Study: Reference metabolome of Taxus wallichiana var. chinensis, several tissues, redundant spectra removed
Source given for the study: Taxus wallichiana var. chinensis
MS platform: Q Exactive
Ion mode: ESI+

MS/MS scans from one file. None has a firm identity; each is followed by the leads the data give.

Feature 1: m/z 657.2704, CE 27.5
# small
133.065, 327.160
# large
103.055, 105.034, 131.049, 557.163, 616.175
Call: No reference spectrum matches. Formula candidates: C38H41O10+ 0.27. Small ions: 103.055 C8H7+.

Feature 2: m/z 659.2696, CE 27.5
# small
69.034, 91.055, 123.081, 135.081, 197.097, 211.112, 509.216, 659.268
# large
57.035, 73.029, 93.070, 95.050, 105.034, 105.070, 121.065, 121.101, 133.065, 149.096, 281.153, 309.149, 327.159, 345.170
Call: Tentatively 7-Xylosyl-10-deacetylbaccatin III, CC(=O)OC12COC1CC(OC1OCC(O)C(O)C1O)C1(C)C(=O)C(O)C3=C(C)C(O)CC(O)(C(OC(=O)c4ccccc4)C21)C3(C)C or a related isomer (C34H44O14, [M+H-H2O]+). Estimated probability 0.51.
Peaks: m/z 57.035 C3H5O+; m/z 69.034 C4H5O+; m/z 73.029 C3H5O2+; m/z 91.055 C7H7+; m/z 93.070 C7H9+; m/z 95.050 C6H7O+; m/z 105.034 C7H5O+; m/z 105.070 C8H9+; m/z 121.065 C8H9O+; m/z 121.101 C9H13+; m/z 123.081 C8H11O+; m/z 133.065 C9H9O+; m/z 135.081 C9H11O+; m/z 149.096 C10H13O+; m/z 197.097 C14H13O+; m/z 211.112 C15H15O+; m/z 281.153 C19H21O2+; m/z 309.149 C20H21O3+; m/z 327.159 C20H23O4+; m/z 345.170 C20H25O5+; m/z 509.216 C29H33O8+; m/z 659.268 precursor
Possible structures (probability): 7-Xylosyl-10-deacetylbaccatin III, CC(=O)OC12COC1CC(OC1OCC(O)C(O)C1O)C1(C)C(=O)C(O)C3=C(C)C(O)CC(O)(C(OC(=O)c4ccccc4)C21)C3(C)C as [M+H-H2O]+ 0.19; CC(=O)OC1C(=O)C2(C)C(O)CC3OCC3(OC(C)=O)C2C(OC(=O)c2ccccc2)C2(O)CC(OC(=O)C(C)O)C(C)=C1C2(C)C as [M+H]+ 0.09; CC(=O)OC12COC1CC(OC1OCC(O)C(O)C1O)C1(C)C(=O)C(=O)C3=C(C)CCC3(C(C)(C)OC(=O)c3ccccc3)C(O)C21 as [M+H]+ 0.06; something else 0.66

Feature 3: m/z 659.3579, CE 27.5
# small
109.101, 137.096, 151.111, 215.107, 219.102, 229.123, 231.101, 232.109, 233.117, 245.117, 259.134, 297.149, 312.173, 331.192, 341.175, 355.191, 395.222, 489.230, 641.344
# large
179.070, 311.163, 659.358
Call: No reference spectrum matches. No confident formula. Small ions: 137.096 C9H13O+, 109.101 C8H13+.

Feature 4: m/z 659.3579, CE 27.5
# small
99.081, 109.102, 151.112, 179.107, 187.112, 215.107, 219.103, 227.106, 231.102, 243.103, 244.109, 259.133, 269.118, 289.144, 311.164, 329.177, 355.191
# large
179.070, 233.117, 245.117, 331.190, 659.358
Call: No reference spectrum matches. No confident formula. Small ions: 151.112 C10H15O+, 99.081 C6H11O+.

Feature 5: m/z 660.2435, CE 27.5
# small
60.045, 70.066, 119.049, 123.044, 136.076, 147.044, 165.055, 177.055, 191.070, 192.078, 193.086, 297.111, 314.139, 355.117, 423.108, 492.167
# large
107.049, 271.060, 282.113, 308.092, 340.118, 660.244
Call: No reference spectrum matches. Formula candidates: C36H38NO11+ 0.36. Small ions: 136.076 C8H10NO+, 123.044 C7H7O2+, 107.049 C7H7O+.

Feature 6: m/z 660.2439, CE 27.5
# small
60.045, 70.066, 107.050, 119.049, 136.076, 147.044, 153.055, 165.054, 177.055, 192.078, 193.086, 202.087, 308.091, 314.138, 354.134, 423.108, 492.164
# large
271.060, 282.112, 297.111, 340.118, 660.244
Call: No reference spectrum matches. No confident formula. Small ions: 153.055 C8H9O3+, 136.076 C8H10NO+, 107.050 C7H7O+.

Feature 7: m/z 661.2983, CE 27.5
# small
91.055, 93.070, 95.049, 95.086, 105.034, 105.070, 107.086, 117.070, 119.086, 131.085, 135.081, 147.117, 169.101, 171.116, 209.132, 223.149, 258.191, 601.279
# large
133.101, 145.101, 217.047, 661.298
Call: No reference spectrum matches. Formula candidates: C36H46NaO10+ 0.28. Precursor loses C2H4O2 to 601.279. Small ions: 147.117 C11H15+, 145.101 C11H13+, 135.081 C9H11O+, 133.101 C10H13+, 119.086 C9H11+, 117.070 C9H9+, 107.086 C8H11+, 105.070 C8H9+, 95.086 C7H11+, 95.049 C6H7O+, 93.070 C7H9+, 91.055 C7H7+. Often a marker: 91.055 (benzyl or tropylium); isomers are possible.

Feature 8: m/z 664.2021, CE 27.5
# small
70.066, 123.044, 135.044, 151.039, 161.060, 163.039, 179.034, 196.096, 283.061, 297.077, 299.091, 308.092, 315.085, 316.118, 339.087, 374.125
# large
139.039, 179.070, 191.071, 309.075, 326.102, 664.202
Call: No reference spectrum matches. No confident formula. Small ions: 139.039 C7H7O3+, 123.044 C7H7O2+.
